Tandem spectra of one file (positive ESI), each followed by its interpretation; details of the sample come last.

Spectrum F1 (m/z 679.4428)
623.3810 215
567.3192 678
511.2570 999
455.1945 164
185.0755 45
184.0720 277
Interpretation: C42H64O5P+; most likely C42H63O5P as [M+H]+. No structure assigned. Likely class: Organic phosphoric acids and derivatives. It comes off at 2234 s.
Peaks:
  623.3810: C38H56O5P+ (loss of C4H8)
  567.3192: C34H48O5P+
  511.2570: C30H40O5P+
  455.1945: C26H32O5P+

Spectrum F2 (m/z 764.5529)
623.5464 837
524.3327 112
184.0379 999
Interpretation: Probably PC O-36:6, C44H78NO7P, as [M+H]+. A better scan would help confirm this. It comes off at 2250 s.
Peaks:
  623.5464: C39H76O3P+
  184.0379: C11H6NO2+

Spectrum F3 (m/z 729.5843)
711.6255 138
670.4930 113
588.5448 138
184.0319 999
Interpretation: Best ion formula, uncertain: C41H82N2O6P+. A better scan would help confirm this. It comes off at 2286 s.

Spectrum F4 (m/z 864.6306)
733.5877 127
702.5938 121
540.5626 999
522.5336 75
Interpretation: Ion formula C46H90NO13+; adduct and structure open. A better scan would help confirm this. It comes off at 2306 s.

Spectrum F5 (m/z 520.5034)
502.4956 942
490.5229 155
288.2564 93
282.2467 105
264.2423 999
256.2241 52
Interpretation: Probably Cer 34:1;O2, C34H67NO3, as [M+H-H2O]+. A better scan would help confirm this. It comes off at 2325 s.
Peaks:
  502.4956: C34H64NO+ (loss of H2O)
  256.2241: C15H30NO2+

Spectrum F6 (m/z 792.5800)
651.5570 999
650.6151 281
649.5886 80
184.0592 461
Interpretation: Best ion formula, uncertain: C46H83NO7P+. A better scan would help confirm this. It comes off at 2338 s.
Peaks:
  649.5886: C45H77O2+
  184.0592: C8H10NO4+

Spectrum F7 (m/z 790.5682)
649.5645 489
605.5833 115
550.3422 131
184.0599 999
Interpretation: Best ion formula, uncertain: C46H81NO7P+. Likely class: Glycerophospholipids. A better scan would help confirm this. It comes off at 2388 s.
Peaks:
  649.5645: C41H78O3P+
  605.5833: C40H77O3+
  184.0599: C8H10NO4+

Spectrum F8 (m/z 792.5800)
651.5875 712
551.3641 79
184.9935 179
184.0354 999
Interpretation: Best ion formula, uncertain: C46H83NO7P+. A better scan would help confirm this. It comes off at 2402 s.
Peaks:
  184.0354: C4H11NO5P+

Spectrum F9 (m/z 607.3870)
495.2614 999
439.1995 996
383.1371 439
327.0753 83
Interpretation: C38H56O4P+; most likely C38H55O4P as [M+H]+. No structure assigned. Likely class: Organic phosphoric acids and derivatives. It comes off at 2403 s.
Possible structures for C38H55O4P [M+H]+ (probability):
  CC(C)(C)c1ccc(OP(=O)(Oc2ccc(C(C)(C)C)cc2C(C)(C)C)Oc2ccc(C(C)(C)C)cc2C(C)(C)C)cc1 (in silico), p=16%
  (2-tert-butylphenyl) bis(2,4-ditert-butylphenyl) phosphate, CC(C)(C)c1ccc(OP(=O)(Oc2ccccc2C(C)(C)C)Oc2ccc(C(C)(C)C)cc2C(C)(C)C)c(C(C)(C)C)c1, p=4%
  something else, p=80%
Peaks:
  495.2614: C30H40O4P+
  439.1995: C26H32O4P+
  383.1371: C22H24O4P+
  327.0753: C18H16O4P+

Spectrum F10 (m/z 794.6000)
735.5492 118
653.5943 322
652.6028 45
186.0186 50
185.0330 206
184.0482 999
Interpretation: C46H85NO7P+; most likely C46H84NO7P as [M+H]+. No structure assigned. A better scan would help confirm this. It comes off at 2423 s.
Peaks:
  735.5492: C43H78NO6P+•
  653.5943: C41H82O3P+

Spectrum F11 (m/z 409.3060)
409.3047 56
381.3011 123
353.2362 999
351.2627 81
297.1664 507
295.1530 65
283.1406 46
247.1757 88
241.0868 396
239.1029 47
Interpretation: Best ion formula, uncertain: C28H41O2+. A better scan would help confirm this. Some main peaks are unassigned, so the spectrum may be mixed. It comes off at 2441 s.

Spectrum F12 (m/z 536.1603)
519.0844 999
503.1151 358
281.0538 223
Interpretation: Reads as siloxane background ion. A better scan would help confirm this. It comes off at 2456 s.

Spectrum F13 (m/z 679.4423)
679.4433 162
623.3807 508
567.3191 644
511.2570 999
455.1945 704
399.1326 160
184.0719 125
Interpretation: C42H64O5P+; most likely C42H63O5P as [M+H]+. No structure assigned. Likely class: Organic phosphoric acids and derivatives. It comes off at 2460 s.
Peaks:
  679.4433: C42H64O5P+ precursor
  623.3807: C38H56O5P+ (loss of C4H8)
  567.3191: C34H48O5P+
  511.2570: C30H40O5P+
  455.1945: C26H32O5P+
  399.1326: C22H24O5P+

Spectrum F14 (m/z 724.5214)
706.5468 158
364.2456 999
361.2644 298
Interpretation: Ion formula C41H75NO7P+; adduct and structure open. A better scan would help confirm this. It comes off at 2532 s.
Peaks:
  364.2456: C21H34NO4+

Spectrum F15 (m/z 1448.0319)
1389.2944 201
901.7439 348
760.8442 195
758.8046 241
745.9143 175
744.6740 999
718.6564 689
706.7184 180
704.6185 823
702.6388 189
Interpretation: Best ion formula, uncertain: C82H149N2O14P2+. This ion alone may not settle the call. Some main peaks are unassigned, so the spectrum may be mixed. It comes off at 2583 s.

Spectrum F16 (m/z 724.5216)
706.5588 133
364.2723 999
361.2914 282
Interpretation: Best ion formula, uncertain: C41H75NO7P+. A better scan would help confirm this. It comes off at 2592 s.

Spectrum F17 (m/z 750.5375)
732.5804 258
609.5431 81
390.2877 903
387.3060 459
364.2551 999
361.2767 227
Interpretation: Ion formula C43H77NO7P+; adduct and structure open. A better scan would help confirm this. It comes off at 2593 s.

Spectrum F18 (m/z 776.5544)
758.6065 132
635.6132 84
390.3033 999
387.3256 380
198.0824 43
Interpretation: Best ion formula, uncertain: C45H79NO7P+. A better scan would help confirm this. It comes off at 2595 s.

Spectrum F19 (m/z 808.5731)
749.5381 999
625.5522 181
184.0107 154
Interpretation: Best ion formula, uncertain: C44H84NNaO8P+. A better scan would help confirm this. It comes off at 2602 s.
Peaks:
  749.5381: C42H79NaO7P+ (loss of C2H5NO)
  625.5522: C42H73O3+

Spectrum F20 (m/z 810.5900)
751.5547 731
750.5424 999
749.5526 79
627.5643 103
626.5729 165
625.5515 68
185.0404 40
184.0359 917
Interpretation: Best ion formula, uncertain: C46H85NO8P+. A better scan would help confirm this. It comes off at 2604 s.
Peaks:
  751.5547: C44H80O7P+ (loss of C2H5NO)
  627.5643: C42H75O3+
  625.5515: C42H73O3+
  184.0359: C4H11NO5P+

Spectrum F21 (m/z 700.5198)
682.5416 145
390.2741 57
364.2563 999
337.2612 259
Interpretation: Best ion formula, uncertain: C39H75NO7P+. A better scan would help confirm this. Some main peaks are unassigned, so the spectrum may be mixed. It comes off at 2615 s.

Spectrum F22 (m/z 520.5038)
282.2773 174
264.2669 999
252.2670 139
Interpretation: Tentatively the lipid Cer 34:1;O2 (C34H67NO3, [M+H-H2O]+). It comes off at 2635 s.
Peaks:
  282.2773: C18H36NO+
  264.2669: C18H34N+
  252.2670: C17H34N+

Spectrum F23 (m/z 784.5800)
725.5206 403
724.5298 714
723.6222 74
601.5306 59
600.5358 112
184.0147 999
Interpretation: Tentatively the lipid PC 36:3 (C44H82NO8P, [M+H]+). It comes off at 2645 s.

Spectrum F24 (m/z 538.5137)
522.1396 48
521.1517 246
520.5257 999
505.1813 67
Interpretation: Best ion formula, uncertain: C34H68NO3+. A better scan would help confirm this. Some main peaks are unassigned, so the spectrum may be mixed. It comes off at 2645 s.

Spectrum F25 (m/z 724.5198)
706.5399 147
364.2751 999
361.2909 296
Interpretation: Best ion formula, uncertain: C41H75NO7P+. A better scan would help confirm this. It comes off at 2653 s.

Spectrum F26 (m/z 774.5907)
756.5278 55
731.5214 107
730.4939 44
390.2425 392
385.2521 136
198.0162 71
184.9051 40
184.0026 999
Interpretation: Best ion formula, uncertain: C43H85NO8P+. A better scan would help confirm this. It comes off at 2654 s.

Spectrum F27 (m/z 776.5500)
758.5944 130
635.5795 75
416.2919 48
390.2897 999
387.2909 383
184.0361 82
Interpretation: Best ion formula, uncertain: C45H79NO7P+. A better scan would help confirm this. It comes off at 2658 s.
Peaks:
  416.2919: C29H38NO+
  184.0361: C4H11NO5P+

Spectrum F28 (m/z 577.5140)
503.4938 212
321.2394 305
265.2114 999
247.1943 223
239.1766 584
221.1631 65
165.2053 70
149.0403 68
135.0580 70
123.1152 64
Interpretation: Ion formula C37H69O4+; adduct and structure open. A better scan would help confirm this. It comes off at 2668 s.

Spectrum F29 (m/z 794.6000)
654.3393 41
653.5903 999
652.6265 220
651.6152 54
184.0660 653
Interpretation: Best ion formula, uncertain: C46H85NO7P+. It comes off at 2675 s.

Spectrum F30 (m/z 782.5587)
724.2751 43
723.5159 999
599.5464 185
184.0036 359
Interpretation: Best ion formula, uncertain: C42H82NNaO8P+. A better scan would help confirm this. It comes off at 2678 s.

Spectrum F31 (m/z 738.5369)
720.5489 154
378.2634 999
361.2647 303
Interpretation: Ion formula C42H77NO7P+; adduct and structure open. It comes off at 2683 s.

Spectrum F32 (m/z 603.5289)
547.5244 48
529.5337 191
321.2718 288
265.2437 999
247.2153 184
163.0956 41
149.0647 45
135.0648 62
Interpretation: Ion formula C39H71O4+; adduct and structure open. A better scan would help confirm this. It comes off at 2688 s.

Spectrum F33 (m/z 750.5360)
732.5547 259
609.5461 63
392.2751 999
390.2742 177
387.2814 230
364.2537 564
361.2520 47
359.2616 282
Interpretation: Best ion formula, uncertain: C43H77NO7P+. A better scan would help confirm this. It comes off at 2716 s.

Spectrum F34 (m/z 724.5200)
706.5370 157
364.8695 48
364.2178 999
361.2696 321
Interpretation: Best ion formula, uncertain: C41H75NO7P+. A better scan would help confirm this. It comes off at 2717 s.

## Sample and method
Species: Homo sapiens
MS platform: LTQ Orbitrap Velos
Study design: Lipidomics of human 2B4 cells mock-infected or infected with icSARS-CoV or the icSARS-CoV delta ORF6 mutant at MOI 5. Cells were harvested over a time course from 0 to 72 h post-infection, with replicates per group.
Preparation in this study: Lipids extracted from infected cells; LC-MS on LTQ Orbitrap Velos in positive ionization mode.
Run details: material: cells; time: 60 h post-infection; method: lipidomics, positive ionization, LTQ Orbitrap Velos; treatment: icSARS-CoV infection; dose: MOI 5; strain: 2B4
Data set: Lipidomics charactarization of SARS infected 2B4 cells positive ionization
Keywords: proteomics
MassIVE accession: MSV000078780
